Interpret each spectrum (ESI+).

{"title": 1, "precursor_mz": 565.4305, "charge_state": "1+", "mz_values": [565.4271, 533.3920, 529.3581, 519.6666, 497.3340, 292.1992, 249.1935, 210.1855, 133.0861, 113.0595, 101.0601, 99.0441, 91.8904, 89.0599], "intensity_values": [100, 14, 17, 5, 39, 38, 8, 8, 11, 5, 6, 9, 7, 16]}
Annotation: Fragments with one fitting formula: 113.0595 C6H9O2+, 101.0601 C5H9O2+, 99.0441 C5H7O2+, 89.0599 C4H9O2+. Often a marker: 89.0599 (polyethylene glycol unit); isomers are possible. Retention 583 s.

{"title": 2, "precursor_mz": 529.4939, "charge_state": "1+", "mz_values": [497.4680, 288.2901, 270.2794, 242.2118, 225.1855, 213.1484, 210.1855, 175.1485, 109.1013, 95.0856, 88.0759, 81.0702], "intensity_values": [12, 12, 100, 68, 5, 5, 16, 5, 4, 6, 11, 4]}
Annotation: Tentative composition C31H65N2O4+. Retention 592 s.
Peak formulas, by exact mass: 81.0702 C6H9+ | 88.0759 C4H10NO+ | 95.0856 C7H11+ | 109.1013 C8H13+ | 175.1485 C13H19+ | 210.1855 C13H24NO+ | 213.1484 C12H21O3+ | 225.1855 C14H25O2+ | 242.2118 C14H28NO2+ | 270.2794 C17H36NO+ | 288.2901 C17H38NO2+ | 497.4680 C30H61N2O3+ (CH4O lost)

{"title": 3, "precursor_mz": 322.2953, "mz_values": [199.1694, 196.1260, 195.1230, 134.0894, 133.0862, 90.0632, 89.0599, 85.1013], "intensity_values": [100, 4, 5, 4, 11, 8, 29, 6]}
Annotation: Tentative composition C17H40NO4+. This spectrum alone may not be enough to confirm it. Some main peaks are unassigned, so the spectrum may be mixed. Retention 594 s.

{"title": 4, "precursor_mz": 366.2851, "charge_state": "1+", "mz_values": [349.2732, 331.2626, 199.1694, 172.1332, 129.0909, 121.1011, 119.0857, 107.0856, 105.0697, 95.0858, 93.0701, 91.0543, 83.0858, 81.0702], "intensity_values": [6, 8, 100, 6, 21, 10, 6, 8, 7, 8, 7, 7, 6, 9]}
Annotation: Tentative composition C18H40NO6+. Retention 597 s.
Peak formulas, by exact mass: 81.0702 C6H9+ | 83.0858 C6H11+ | 91.0543 C7H7+ | 93.0701 C7H9+ | 95.0858 C7H11+ | 105.0697 C8H9+ | 107.0856 C8H11+ | 119.0857 C9H11+ | 121.1011 C9H13+ | 129.0909 C7H13O2+ | 172.1332 C9H18NO2+ | 199.1694 C12H23O2+
Candidates for C18H36O6 [M+NH4]+, with the chance of each: 18% 2-[2-[2-(2-hydroxyethoxy)ethoxy]ethoxy]ethyl decanoate, CCCCCCCCCC(=O)OCCOCCOCCOCCO | 8% 9,10,12,13-Tetrahydroxyoctadecanoic acid, CCCCCC(O)C(O)CC(O)C(O)CCCCCCCC(=O)O | 74% not listed

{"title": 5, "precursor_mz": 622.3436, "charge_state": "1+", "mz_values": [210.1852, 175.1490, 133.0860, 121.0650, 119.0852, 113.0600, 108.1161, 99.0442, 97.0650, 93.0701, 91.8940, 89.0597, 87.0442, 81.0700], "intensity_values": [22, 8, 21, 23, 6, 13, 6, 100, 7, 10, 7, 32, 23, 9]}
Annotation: Tentative composition C29H52NO13+. A better scan would help confirm this. Retention 584 s.
Peak formulas, by exact mass: 81.0700 C6H9+ | 87.0442 C4H7O2+ | 89.0597 C4H9O2+ | 93.0701 C7H9+ | 97.0650 C6H9O+ | 99.0442 C5H7O2+ | 113.0600 C6H9O2+ | 119.0852 C9H11+ | 121.0650 C8H9O+ | 175.1490 C13H19+ | 210.1852 C13H24NO+

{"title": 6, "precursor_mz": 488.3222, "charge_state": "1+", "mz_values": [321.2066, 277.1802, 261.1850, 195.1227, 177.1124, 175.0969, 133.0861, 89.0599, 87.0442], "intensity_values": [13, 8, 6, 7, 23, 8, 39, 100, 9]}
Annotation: Tentative composition C25H46NO8+. Retention 602 s.
Peak formulas, by exact mass: 87.0442 C4H7O2+ | 89.0599 C4H9O2+ | 175.0969 C8H15O4+ | 177.1124 C8H17O4+ | 195.1227 C8H19O5+ | 261.1850 C17H25O2+

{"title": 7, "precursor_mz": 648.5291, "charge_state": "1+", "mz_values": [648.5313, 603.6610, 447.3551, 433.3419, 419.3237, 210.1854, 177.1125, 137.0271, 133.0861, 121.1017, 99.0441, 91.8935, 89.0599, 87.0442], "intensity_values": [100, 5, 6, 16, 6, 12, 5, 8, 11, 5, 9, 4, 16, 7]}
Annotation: Fragments with one fitting formula: 121.1017 C9H13+, 99.0441 C5H7O2+, 89.0599 C4H9O2+, 87.0442 C4H7O2+. Often a marker: 89.0599 (polyethylene glycol unit); isomers are possible. Retention 583 s.

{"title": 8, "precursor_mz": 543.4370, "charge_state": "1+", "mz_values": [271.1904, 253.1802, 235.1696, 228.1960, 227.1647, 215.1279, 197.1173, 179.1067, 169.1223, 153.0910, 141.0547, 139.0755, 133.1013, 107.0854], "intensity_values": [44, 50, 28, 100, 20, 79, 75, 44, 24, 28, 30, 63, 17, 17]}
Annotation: Tentative composition C30H59N2O6+. Retention 586 s.
Peak formulas, by exact mass: 107.0854 C8H11+ | 139.0755 C8H11O2+ | 141.0547 C7H9O3+ | 153.0910 C9H13O2+ | 169.1223 C10H17O2+ | 179.1067 C11H15O2+ | 197.1173 C11H17O3+ | 215.1279 C11H19O4+ | 227.1647 C13H23O3+ | 228.1960 C13H26NO2+ | 235.1696 C15H23O2+ | 253.1802 C15H25O3+ | 271.1904 C15H27O4+

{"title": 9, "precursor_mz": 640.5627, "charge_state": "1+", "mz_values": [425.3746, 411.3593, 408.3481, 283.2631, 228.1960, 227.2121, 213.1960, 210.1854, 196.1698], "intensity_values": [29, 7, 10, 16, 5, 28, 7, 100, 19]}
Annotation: Candidate ion formulas, none certain: C37H74N3O5+ (92% of fragment height). Retention 592 s.

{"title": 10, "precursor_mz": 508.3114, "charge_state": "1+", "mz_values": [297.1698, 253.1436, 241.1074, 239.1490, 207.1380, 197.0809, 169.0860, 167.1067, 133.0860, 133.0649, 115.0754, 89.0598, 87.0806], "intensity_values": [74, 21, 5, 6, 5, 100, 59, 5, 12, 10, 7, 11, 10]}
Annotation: Ion C24H46NO10+, likely [M+NH4]+ of C24H42O10; structure open. Retention 576 s.
Peak formulas, by exact mass: 87.0806 C5H11O+ | 89.0598 C4H9O2+ | 115.0754 C6H11O2+ | 133.0649 C9H9O+ | 167.1067 C10H15O2+ | 169.0860 C9H13O3+ | 197.0809 C10H13O4+ | 207.1380 C13H19O2+ | 239.1490 C10H23O6+ | 241.1074 C12H17O5+ | 253.1436 C14H21O4+

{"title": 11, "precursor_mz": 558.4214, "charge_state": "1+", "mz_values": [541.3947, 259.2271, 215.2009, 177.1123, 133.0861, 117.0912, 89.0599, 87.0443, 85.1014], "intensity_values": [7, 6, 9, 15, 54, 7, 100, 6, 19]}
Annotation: [M+NH4]+ of C27H56O10; best candidate, uncertain: CCCCCCCCCOCCOCCOCCOCCOCCOCCOCCOCCOCCO. Likely class: Organooxygen compounds. Retention 590 s.
Peak formulas, by exact mass: 85.1014 C6H13+ | 87.0443 C4H7O2+ | 89.0599 C4H9O2+ | 117.0912 C6H13O2+ | 177.1123 C8H17O4+ | 215.2009 C13H27O2+ | 259.2271 C15H31O3+ | 541.3947 C27H57O10+ (NH3 lost)
Candidates for C27H56O10 [M+NH4]+, with the chance of each: 70% CCCCCCCCCOCCOCCOCCOCCOCCOCCOCCOCCOCCO | 30% not listed

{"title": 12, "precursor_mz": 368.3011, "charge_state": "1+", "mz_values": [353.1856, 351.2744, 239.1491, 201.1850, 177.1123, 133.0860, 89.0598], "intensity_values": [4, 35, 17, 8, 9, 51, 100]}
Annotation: Likely 3,6,9,12,15-Pentaoxatricosan-1-ol, CCCCCCCCOCCOCCOCCOCCOCCO (C18H38O6, [M+NH4]+). Retention 567 s.
Peak formulas, by exact mass: 89.0598 C4H9O2+ | 177.1123 C8H17O4+ | 201.1850 C12H25O2+ | 239.1491 C10H23O6+ | 351.2744 C18H39O6+ (NH3 lost)
Candidates for C18H38O6 [M+NH4]+, with the chance of each: 70% 3,6,9,12,15-Pentaoxatricosan-1-ol, CCCCCCCCOCCOCCOCCOCCOCCO | 30% not listed

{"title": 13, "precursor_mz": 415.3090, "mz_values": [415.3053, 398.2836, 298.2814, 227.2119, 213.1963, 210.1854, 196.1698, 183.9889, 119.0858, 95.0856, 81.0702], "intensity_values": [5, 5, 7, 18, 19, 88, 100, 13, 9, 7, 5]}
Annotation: Fragments with one fitting formula: 119.0858 C9H11+, 95.0856 C7H11+. Candidate ion formulas, none certain: C21H43N4O2S+ (90% of fragment height). Retention 613 s.

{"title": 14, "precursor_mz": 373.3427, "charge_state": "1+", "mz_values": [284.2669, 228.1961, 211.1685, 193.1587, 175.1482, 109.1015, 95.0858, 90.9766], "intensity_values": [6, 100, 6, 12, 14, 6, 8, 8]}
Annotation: Fragments with one fitting formula: 109.1015 C8H13+, 95.0858 C7H11+. Candidate ion formulas, none certain: C21H45N2O3+ (74% of fragment height). Retention 609 s.

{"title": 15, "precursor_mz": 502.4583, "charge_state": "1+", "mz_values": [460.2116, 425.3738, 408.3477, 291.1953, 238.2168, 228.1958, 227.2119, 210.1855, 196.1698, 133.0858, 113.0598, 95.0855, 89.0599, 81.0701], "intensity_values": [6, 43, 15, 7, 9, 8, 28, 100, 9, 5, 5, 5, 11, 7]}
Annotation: Fragments with one fitting formula: 113.0598 C6H9O2+, 95.0855 C7H11+, 89.0599 C4H9O2+, 81.0701 C6H9+. Retention 579 s.

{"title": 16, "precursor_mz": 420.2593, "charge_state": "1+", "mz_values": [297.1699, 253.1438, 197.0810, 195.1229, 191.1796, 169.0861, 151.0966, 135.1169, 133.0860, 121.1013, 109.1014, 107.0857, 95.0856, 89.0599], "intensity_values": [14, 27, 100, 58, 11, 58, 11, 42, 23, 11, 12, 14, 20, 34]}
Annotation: Tentative composition C20H38NO8+. This spectrum alone may not be enough to confirm it. Retention 576 s.
Peak formulas, by exact mass: 89.0599 C4H9O2+ | 95.0856 C7H11+ | 107.0857 C8H11+ | 109.1014 C8H13+ | 121.1013 C9H13+ | 135.1169 C10H15+ | 151.0966 C6H15O4+ | 169.0861 C9H13O3+ | 191.1796 C14H23+ | 195.1229 C8H19O5+ | 197.0810 C10H13O4+

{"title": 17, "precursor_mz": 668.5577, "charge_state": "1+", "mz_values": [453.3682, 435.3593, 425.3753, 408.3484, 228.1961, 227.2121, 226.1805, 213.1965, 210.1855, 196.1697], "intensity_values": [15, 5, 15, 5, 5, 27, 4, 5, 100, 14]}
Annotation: Tentative composition C38H74N3O6+. Retention 595 s.
Peak formulas, by exact mass: 196.1697 C12H22NO+ | 210.1855 C13H24NO+ | 213.1965 C12H25N2O+ | 226.1805 C13H24NO2+ | 227.2121 C13H27N2O+ | 228.1961 C13H26NO2+ | 408.3484 C25H46NO3+ | 425.3753 C25H49N2O3+ | 435.3593 C26H47N2O3+ | 453.3682 C26H49N2O4+

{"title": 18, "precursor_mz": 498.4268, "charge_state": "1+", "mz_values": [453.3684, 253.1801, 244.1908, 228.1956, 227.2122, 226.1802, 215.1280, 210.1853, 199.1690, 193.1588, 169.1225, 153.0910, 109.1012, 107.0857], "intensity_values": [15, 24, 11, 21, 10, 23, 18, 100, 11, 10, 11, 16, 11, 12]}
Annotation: Tentative composition C28H56N3O4+. Retention 597 s.
Peak formulas, by exact mass: 107.0857 C8H11+ | 109.1012 C8H13+ | 153.0910 C9H13O2+ | 169.1225 C10H17O2+ | 193.1588 C13H21O+ | 199.1690 C12H23O2+ | 210.1853 C13H24NO+ | 215.1280 C11H19O4+ | 226.1802 C13H24NO2+ | 227.2122 C13H27N2O+ | 228.1956 C13H26NO2+ | 244.1908 C13H26NO3+ | 253.1801 C15H25O3+ | 453.3684 C26H49N2O4+ (C2H7N lost)

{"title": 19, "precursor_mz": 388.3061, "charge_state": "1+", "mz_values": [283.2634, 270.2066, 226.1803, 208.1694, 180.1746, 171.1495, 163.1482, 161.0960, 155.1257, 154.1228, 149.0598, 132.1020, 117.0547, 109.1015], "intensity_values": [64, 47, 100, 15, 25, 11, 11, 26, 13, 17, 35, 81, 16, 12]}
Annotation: Tentative composition C21H42NO5+. Retention 597 s.
Peak formulas, by exact mass: 109.1015 C8H13+ | 117.0547 C5H9O3+ | 132.1020 C6H14NO2+ | 149.0598 C9H9O2+ | 154.1228 C9H16NO+ | 161.0960 C11H13O+ | 163.1482 C12H19+ | 180.1746 C12H22N+ | 208.1694 C13H22NO+ | 226.1803 C13H24NO2+ | 270.2066 C15H28NO3+ | 283.2634 C18H35O2+

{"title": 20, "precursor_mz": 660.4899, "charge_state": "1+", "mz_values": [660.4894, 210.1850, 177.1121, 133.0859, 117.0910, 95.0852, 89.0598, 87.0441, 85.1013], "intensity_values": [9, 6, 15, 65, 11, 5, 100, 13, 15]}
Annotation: Tentatively CCCCCCCCCCOCCOCCOCCOCCOCCOCCOCCOCCOCCOCCOCCO or a related isomer (C32H66O12, [M+NH4]+). Likely class: Organooxygen compounds. Retention 607 s.
Peak formulas, by exact mass: 85.1013 C6H13+ | 87.0441 C4H7O2+ | 89.0598 C4H9O2+ | 95.0852 C7H11+ | 117.0910 C6H13O2+ | 177.1121 C8H17O4+ | 210.1850 C13H24NO+ | 660.4894 C32H70NO12+ precursor
Candidates for C32H66O12 [M+NH4]+, with the chance of each: 58% CCCCCCCCCCOCCOCCOCCOCCOCCOCCOCCOCCOCCOCCOCCO | 42% not listed

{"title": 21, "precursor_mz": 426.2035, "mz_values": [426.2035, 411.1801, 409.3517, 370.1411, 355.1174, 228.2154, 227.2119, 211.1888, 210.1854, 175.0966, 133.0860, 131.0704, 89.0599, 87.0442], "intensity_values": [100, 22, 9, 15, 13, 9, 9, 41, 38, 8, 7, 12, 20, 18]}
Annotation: Mass differences fit C4H8 to 370.1411. Fragments with one fitting formula: 131.0704 C6H11O3+, 89.0599 C4H9O2+, 87.0442 C4H7O2+. Often a marker: 89.0599 (polyethylene glycol unit); isomers are possible. Retention 579 s.

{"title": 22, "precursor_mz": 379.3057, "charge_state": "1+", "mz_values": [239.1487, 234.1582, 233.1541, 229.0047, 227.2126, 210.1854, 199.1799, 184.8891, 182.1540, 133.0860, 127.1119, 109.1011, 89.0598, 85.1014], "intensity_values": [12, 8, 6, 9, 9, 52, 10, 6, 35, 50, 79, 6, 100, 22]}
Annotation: Tentative composition C20H43O6+. Retention 613 s.
Peak formulas, by exact mass: 85.1014 C6H13+ | 89.0598 C4H9O2+ | 109.1011 C8H13+ | 127.1119 C8H15O+ | 239.1487 C10H23O6+
Candidates for C20H42O6 [M+H]+, with the chance of each: 29% 2-[2-[2-[2-(2-decoxyethoxy)ethoxy]ethoxy]ethoxy]ethanol, CCCCCCCCCCOCCOCCOCCOCCOCCO | 71% not listed

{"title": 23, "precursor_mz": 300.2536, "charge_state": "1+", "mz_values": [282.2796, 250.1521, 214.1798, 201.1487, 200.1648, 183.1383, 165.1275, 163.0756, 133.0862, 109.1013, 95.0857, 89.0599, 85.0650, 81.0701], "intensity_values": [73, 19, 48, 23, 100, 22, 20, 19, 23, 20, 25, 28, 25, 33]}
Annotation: Tentative composition C17H34NO3+. Retention 566 s.
Peak formulas, by exact mass: 81.0701 C6H9+ | 85.0650 C5H9O+ | 95.0857 C7H11+ | 109.1013 C8H13+ | 165.1275 C11H17O+ | 183.1383 C11H19O2+ | 200.1648 C11H22NO2+ | 201.1487 C11H21O3+ (C6H13N lost) | 214.1798 C12H24NO2+ (C5H10O lost)

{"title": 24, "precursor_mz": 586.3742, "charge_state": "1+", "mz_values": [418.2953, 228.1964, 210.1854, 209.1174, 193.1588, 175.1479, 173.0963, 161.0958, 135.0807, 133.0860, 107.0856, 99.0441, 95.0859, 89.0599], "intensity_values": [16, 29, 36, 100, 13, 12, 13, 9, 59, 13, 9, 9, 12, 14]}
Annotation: Ion C34H52NO7+, likely [M+H]+ of C34H51NO7; structure open. Retention 605 s.
Peak formulas, by exact mass: 95.0859 C7H11+ | 99.0441 C5H7O2+ | 107.0856 C8H11+ | 135.0807 C9H11O+ | 161.0958 C11H13O+ | 173.0963 C12H13O+ | 175.1479 C13H19+ | 193.1588 C13H21O+ | 209.1174 C12H17O3+ | 210.1854 C13H24NO+ | 228.1964 C13H26NO2+ | 418.2953 C25H40NO4+

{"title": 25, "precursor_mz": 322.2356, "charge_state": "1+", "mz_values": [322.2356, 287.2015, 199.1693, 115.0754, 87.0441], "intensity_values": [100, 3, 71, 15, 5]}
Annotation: Tentative composition C17H33NNaO3+. This ion alone may not settle the call. Retention 566 s.
Peak formulas, by exact mass: 87.0441 C4H7O2+ | 115.0754 C6H11O2+ | 199.1693 C12H23O2+ | 322.2356 C17H33NNaO3+ precursor

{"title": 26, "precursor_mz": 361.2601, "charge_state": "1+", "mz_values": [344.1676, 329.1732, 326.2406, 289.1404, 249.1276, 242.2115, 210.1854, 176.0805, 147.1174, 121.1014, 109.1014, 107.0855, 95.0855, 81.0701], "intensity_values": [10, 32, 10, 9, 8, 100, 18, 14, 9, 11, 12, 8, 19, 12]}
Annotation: Tentative composition C19H37O6+. A better scan would help confirm this. Retention 582 s.

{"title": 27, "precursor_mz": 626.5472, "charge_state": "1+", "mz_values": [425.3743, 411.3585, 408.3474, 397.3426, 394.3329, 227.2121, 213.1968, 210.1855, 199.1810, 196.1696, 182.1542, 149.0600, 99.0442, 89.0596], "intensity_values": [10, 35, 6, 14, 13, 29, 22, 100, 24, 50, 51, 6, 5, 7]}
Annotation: Fragments with one fitting formula: 89.0596 C4H9O2+. Candidate ion formulas, none certain: C36H72N3O5+ (97% of fragment height). Retention 583 s.

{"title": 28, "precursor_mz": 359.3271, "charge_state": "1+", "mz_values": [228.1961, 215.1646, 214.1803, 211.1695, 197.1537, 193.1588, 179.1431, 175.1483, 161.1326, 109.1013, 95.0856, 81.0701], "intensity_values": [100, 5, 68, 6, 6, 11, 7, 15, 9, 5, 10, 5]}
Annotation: Tentative composition C20H43N2O3+. This spectrum alone may not be enough to confirm it. Retention 588 s.
Peak formulas, by exact mass: 81.0701 C6H9+ | 95.0856 C7H11+ | 109.1013 C8H13+ | 161.1326 C12H17+ | 175.1483 C13H19+ | 179.1431 C12H19O+ | 193.1588 C13H21O+ | 197.1537 C12H21O2+ | 214.1803 C12H24NO2+ | 215.1646 C12H23O3+ | 228.1961 C13H26NO2+

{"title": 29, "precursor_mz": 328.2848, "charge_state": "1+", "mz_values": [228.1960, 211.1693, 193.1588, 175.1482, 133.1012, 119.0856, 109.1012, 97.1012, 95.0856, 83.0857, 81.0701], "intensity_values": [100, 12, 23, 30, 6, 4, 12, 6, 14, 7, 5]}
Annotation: Ion formula C19H38NO3+; adduct and structure open. A better scan would help confirm this. Retention 608 s.
Peak formulas, by exact mass: 81.0701 C6H9+ | 83.0857 C6H11+ | 95.0856 C7H11+ | 97.1012 C7H13+ | 109.1012 C8H13+ | 119.0856 C9H11+ | 175.1482 C13H19+ | 211.1693 C13H23O2+ | 228.1960 C13H26NO2+

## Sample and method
Source given for the study: Ocean Environmental Samples
Mass spectrometer: Q Exactive
Method: Q Exactive
Data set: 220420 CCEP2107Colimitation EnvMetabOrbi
